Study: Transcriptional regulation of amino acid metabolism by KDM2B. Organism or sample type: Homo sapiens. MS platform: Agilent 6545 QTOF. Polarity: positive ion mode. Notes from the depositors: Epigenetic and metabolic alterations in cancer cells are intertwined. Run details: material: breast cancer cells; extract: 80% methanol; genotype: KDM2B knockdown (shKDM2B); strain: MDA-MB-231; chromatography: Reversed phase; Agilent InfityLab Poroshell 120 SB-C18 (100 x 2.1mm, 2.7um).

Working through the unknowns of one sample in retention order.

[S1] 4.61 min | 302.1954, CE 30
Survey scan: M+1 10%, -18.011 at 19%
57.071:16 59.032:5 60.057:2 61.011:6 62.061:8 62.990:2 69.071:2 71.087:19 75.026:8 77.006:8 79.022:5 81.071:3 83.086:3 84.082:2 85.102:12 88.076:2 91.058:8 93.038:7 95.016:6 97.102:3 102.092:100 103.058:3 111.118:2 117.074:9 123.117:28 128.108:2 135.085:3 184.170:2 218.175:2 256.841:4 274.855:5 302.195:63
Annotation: Tentative formulas, best first: C15H28NO5+, score 0.65. If right, neutral C15H27NO5, [M+H]+. Assuming C15H28NO5+: assigned ions: 123.117 C9H15+, 102.092 C5H12NO+, 85.102 C6H13+, 71.087 C5H11+, 62.061 C2H8NO+, 57.071 C4H9+.

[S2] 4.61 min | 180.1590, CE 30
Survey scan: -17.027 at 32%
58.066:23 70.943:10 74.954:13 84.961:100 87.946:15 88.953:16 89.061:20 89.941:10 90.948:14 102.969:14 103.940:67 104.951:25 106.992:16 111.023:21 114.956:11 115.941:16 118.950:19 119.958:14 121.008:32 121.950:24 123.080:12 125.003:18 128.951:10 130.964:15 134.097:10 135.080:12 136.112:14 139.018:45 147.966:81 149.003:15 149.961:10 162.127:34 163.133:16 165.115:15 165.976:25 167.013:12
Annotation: No confident match or formula.

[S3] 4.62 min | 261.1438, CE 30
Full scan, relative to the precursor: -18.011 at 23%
57.071:2 58.066:3 84.045:28[C4H6NO+] 86.097:44[C5H12N+] 87.101:1 102.055:16[C4H8NO2+] 129.066:5[C5H9N2O2+] 132.102:84[C6H14NO2+] 133.106:2 141.066:5[C6H9N2O2+] 141.898:1 197.128:100 198.132:5 203.911:1 205.123:2 208.882:2 215.913:4 219.175:1 225.124:7[C11H17N2O3+ loss of 2 H2O] 233.923:2 243.134:42 244.137:2 259.251:1
Annotation: Ion C11H21N2O5+, likely [M+H]+ of C11H20N2O5; structure open. Class: Carboxylic acids and derivatives. (p = 0.96).
Candidates for C11H20N2O5 [M+H]+, with the chance of each: 0.34 Glu-Leu, CC(C)CC(NC(=O)C(N)CCC(=O)O)C(=O)O; 0.05 glutamylisoleucine, CCC(C)C(NC(=O)C(N)CCC(=O)O)C(=O)O; 0.61 other

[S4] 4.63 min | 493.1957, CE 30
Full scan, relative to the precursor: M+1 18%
76.022:3 112.112:18[C7H14N+] 130.123:3 158.117:100 159.122:6 162.022:7 179.049:22 189.033:4 233.059:27 300.138:8[C13H22N3O3S+] 308.090:13 346.144:4[C14H24N3O5S+] 347.148:3
Annotation: Ion formula probably C19H33N4O9S+. (p = 0.68)

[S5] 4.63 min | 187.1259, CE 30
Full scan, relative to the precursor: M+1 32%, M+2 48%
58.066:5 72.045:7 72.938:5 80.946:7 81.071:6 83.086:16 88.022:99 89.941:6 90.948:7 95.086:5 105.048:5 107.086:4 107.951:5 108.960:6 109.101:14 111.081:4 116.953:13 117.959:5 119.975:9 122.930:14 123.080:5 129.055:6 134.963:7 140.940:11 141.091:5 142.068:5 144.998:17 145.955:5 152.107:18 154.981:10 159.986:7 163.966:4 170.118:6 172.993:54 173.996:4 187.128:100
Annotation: Small ions: 109.101 C8H13+, 83.086 C6H11+, 81.071 C6H9+.

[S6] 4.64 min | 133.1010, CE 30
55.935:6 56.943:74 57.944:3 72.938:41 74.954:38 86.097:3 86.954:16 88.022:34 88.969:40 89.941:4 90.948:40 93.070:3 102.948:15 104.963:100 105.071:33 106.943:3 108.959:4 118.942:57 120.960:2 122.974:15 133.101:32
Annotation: Reads as inorganic or metal-containing ion. (p = 0.80)

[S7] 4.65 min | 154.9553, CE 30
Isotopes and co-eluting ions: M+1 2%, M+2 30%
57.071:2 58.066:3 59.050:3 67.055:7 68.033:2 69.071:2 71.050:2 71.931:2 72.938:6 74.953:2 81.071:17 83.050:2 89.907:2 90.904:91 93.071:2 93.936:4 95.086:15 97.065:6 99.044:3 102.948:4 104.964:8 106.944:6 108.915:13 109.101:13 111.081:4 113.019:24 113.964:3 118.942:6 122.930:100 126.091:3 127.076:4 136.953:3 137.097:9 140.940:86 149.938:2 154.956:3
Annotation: Precursor loses CH4O to 122.930, C2H6O to 108.915.

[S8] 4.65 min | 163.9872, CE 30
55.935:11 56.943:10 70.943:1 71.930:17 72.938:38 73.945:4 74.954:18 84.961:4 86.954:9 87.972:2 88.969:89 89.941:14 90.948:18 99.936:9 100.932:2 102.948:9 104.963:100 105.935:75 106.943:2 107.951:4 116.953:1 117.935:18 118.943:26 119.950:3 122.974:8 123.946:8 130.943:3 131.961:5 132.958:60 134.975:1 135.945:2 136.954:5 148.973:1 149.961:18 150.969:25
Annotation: Reads as inorganic or metal-containing ion. (p = 0.80)

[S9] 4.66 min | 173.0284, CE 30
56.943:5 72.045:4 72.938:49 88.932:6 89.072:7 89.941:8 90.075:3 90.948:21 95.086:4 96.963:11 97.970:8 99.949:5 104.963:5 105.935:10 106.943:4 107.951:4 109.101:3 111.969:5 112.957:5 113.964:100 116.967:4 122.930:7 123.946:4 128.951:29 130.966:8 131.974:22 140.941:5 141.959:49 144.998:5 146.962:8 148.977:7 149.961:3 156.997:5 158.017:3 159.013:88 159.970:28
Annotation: Reads as inorganic or metal-containing ion. (p = 0.80)

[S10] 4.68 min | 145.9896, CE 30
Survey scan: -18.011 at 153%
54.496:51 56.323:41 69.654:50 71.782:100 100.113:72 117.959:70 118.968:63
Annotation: Reads as inorganic or metal-containing ion. (p = 0.80)

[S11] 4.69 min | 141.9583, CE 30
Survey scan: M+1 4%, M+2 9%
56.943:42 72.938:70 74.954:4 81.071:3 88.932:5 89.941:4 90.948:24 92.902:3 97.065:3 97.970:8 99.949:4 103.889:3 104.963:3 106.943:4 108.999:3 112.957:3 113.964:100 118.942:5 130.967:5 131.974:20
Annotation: Reads as inorganic or metal-containing ion. (p = 0.80)

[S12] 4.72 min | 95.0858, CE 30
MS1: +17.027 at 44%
55.055:21[C4H7+ loss of C3H4] 65.074:12 67.055:90[C5H7+ loss of C2H4] 72.044:19 72.944:10 95.086:100[C7H11+ precursor]
Annotation: Composition C7H11+; not identified further. This scan alone may not settle the call. (p = 0.97).
Candidates for C7H12O [M+H-H2O]+, with the chance of each: 0.12 2E,4Z-Heptadien-1-ol, CCC=CC=CCO; 0.88 other

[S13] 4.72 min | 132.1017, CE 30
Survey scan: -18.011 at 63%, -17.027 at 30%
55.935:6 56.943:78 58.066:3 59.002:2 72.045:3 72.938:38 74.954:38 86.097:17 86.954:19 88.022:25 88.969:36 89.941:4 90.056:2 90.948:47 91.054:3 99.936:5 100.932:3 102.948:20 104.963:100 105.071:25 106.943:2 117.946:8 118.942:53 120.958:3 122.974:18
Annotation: Composition C6H14NO2+; not identified further. Much of the strong signal is not assigned to this ion.

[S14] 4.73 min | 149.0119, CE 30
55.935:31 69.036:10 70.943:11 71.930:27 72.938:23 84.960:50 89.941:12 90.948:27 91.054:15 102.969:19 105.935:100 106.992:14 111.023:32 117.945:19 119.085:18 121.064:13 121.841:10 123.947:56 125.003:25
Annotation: Reads as inorganic or metal-containing ion. (p = 0.80)

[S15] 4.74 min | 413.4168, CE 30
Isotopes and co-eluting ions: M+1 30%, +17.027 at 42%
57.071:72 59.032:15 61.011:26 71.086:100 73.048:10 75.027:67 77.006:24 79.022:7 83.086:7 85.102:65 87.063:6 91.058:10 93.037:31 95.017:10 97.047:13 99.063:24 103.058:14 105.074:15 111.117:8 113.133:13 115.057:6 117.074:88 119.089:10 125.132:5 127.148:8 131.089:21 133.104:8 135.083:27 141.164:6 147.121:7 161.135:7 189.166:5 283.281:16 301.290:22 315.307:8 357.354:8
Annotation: Small ions: 141.164 C10H21+, 113.133 C8H17+, 111.117 C8H15+, 85.102 C6H13+, 83.086 C6H11+, 71.086 C5H11+.

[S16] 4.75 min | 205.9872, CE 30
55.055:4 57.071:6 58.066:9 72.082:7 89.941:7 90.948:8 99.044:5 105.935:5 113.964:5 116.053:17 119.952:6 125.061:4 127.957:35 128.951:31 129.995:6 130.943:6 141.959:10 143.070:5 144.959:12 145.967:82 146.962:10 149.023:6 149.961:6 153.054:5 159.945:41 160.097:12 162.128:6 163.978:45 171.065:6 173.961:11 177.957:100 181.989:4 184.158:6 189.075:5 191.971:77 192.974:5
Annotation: Reads as inorganic or metal-containing ion. (p = 0.80)
